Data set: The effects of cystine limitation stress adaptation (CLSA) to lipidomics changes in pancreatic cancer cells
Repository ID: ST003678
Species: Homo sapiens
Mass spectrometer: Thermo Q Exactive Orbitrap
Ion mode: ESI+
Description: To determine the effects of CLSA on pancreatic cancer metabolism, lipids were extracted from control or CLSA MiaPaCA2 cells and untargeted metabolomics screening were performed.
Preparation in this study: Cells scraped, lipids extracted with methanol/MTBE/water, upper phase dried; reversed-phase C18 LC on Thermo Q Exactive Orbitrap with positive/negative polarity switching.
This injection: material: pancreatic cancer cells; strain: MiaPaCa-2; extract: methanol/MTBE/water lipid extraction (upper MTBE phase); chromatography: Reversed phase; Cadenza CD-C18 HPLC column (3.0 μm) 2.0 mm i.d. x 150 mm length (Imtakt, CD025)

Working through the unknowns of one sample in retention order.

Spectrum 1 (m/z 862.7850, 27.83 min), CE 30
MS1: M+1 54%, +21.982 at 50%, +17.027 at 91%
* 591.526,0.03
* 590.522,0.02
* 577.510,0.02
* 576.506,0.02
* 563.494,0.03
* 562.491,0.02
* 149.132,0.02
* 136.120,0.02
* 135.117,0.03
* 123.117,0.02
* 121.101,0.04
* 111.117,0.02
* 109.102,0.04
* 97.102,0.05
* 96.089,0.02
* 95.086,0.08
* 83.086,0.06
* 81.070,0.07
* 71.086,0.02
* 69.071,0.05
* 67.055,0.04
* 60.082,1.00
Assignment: Ion formula probably C54H104NO6+. Confidence 0.84.
Peak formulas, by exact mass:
121.101 C9H13+
109.102 C8H13+
97.102 C7H13+
95.086 C7H11+
83.086 C6H11+
81.070 C6H9+
69.071 C5H9+

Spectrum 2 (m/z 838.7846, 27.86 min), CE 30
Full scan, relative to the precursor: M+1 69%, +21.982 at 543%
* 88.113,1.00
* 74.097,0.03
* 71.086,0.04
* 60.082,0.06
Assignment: Ion formula probably C52H104NO6+. Confidence 0.69.

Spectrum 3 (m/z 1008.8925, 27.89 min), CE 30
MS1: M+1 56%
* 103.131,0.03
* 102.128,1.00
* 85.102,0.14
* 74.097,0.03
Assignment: Ion formula probably C65H118NO6+. Confidence 0.72.
Peak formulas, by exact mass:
85.102 C6H13+
